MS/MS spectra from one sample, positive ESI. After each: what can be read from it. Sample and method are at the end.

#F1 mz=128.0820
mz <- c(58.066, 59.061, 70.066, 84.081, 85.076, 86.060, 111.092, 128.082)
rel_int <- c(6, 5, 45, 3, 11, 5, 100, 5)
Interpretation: Best ion formula, uncertain: C5H10N3O+. Much of the strong signal is not assigned to this ion. Retention time: 10.3 min.

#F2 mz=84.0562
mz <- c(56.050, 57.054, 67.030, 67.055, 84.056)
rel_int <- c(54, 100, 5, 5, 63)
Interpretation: By mass alone: 67.030 C3H3N2+, 56.050 C3H6N+. Retention time: 10.3 min.

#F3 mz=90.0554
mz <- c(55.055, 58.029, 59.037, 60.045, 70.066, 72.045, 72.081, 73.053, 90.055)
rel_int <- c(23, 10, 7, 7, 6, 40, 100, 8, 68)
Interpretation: Best ion formula, uncertain: C3H8NO2+. Retention time: 10.3 min.

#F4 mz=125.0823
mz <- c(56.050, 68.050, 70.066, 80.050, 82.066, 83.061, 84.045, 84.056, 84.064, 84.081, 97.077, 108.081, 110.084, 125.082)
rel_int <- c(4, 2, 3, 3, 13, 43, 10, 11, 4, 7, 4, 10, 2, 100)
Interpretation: By mass alone: 108.081 C7H10N+, 97.077 C5H9N2+, 84.081 C5H10N+, 84.045 C4H6NO+, 83.061 C4H7N2+, 82.066 C5H8N+, 80.050 C5H6N+, 70.066 C4H8N+, 68.050 C4H6N+, 56.050 C3H6N+. Candidate ion formulas, none certain: C5H9N4+ (score 0.44, explains 59%). Retention time: 10.3 min.

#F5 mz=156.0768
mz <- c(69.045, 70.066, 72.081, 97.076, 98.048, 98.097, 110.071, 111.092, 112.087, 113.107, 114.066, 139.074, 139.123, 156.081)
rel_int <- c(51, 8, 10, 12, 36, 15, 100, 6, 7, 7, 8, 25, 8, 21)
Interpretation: [M+H]+ of C6H9N3O2, probably histidine, NC(Cc1c[nH]cn1)C(=O)O. Retention time: 10.3 min.
Peak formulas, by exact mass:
69.045 = C3H5N2+ loss of C3H5NO2
70.066 = C4H8N+ loss of C2H2N2O2
72.081 = C4H10N+ loss of C2N2O2
97.076 = C5H9N2+ loss of CHNO2
110.071 = C5H8N3+ histidine immonium
112.087 = C5H10N3+ loss of CO2
114.066 = C4H8N3O+ loss of C2H2O
139.074 = C6H9N3O+•
Ranked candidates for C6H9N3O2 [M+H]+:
histidine, NC(Cc1c[nH]cn1)C(=O)O (0.76)
none of these (0.24)

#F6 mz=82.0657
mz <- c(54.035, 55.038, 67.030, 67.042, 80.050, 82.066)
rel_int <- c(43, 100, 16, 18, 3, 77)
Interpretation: C5H8N+; most likely C5H7N as [M+H]+. No structure assigned. Retention time: 10.3 min.

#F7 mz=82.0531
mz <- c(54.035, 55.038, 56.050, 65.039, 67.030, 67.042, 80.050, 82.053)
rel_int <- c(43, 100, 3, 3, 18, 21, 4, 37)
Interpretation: By mass alone: 67.030 C3H3N2+, 54.035 C3H4N+. Retention time: 10.4 min.

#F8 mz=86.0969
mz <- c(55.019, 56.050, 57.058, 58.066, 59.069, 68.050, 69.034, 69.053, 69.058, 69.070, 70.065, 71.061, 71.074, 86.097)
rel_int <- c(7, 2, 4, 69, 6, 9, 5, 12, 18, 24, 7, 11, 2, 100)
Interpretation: C5H12N+; most likely C5H11N as [M+H]+. No structure assigned. Retention time: 10.4 min.
Peak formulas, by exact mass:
58.066 = C3H8N+ loss of C2H4
69.070 = C5H9+ loss of NH3
70.065 = C4H8N+ loss of CH4
86.097 = C5H12N+ (precursor)
Ranked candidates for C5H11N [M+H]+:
pentan-3-imine, CCC(=N)CC (0.06)
pentan-2-imine, CCCC(C)=N (0.04)
none of these (0.90)

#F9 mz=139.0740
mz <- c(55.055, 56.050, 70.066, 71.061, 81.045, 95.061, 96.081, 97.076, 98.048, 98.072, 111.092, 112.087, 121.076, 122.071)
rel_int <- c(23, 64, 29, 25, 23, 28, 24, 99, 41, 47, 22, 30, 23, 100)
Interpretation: By mass alone: 122.071 C6H8N3+, 97.076 C5H9N2+, 95.061 C5H7N2+, 81.045 C4H5N2+, 71.061 C3H7N2+, 70.066 C4H8N+, 55.055 C4H7+. Retention time: 10.4 min.

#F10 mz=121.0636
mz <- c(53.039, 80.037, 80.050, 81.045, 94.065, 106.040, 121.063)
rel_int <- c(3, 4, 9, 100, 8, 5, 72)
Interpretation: By mass alone: 81.045 C4H5N2+, 80.050 C5H6N+. Retention time: 10.4 min.

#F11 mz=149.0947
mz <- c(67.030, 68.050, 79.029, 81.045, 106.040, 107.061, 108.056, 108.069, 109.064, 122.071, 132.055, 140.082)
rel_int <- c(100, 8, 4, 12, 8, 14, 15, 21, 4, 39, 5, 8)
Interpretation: By mass alone: 122.071 C6H8N3+, 107.061 C6H7N2+, 106.040 C5H4N3+, 81.045 C4H5N2+. Retention time: 10.4 min.

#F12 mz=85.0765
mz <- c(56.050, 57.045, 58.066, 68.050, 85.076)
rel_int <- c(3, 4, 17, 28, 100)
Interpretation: C4H9N2+; most likely C4H8N2 as [M+H]+. No structure assigned. Retention time: 10.4 min.
Peak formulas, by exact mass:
56.050 = C3H6N+ loss of CH3N
57.045 = C2H5N2+ loss of C2H4
58.066 = C3H8N+ loss of HCN
68.050 = C4H6N+ loss of NH3
85.076 = C4H9N2+ (precursor)
Ranked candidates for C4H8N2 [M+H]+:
4-aminobutanenitrile, N#CCCCN (0.06)
2-methylpropane-1,3-diimine, CC(C=N)C=N (0.04)
none of these (0.90)

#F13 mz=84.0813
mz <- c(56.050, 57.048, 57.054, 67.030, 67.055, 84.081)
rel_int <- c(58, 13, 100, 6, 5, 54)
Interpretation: C5H10N+; most likely C5H9N as [M+H]+. No structure assigned. Retention time: 10.4 min.

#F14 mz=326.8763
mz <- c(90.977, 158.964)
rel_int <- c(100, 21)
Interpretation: Reads as salt cluster ion (C2H6O6Cl2Na4K+). This scan alone may not settle the call. Retention time: 10.4 min.

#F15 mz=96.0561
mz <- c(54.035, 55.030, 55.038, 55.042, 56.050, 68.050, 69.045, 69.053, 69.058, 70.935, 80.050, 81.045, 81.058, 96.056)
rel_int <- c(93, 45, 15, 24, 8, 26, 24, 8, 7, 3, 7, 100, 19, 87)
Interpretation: Best ion formula, uncertain: C4H6N3+. Retention time: 10.4 min.
Peak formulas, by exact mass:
54.035 = C3H4N+ loss of CH2N2
55.030 = C2H3N2+ loss of C2H3N
56.050 = C3H6N+ loss of CN2
69.045 = C3H5N2+ loss of HCN
96.056 = C4H6N3+ (precursor)
Ranked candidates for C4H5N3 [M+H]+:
2-aminopyrimidine, Nc1ncccn1 (0.14)
none of these (0.86)

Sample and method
Acquired on: Q Exactive Plus
Setting: city: Wilmington
Method: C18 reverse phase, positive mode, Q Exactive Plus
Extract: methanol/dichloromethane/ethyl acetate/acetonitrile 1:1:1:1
State: NC
Material: backyard soil
Dataset: Universtiy of Oklahoma USA soils 2019
Tags: soil, citizen science
Accession: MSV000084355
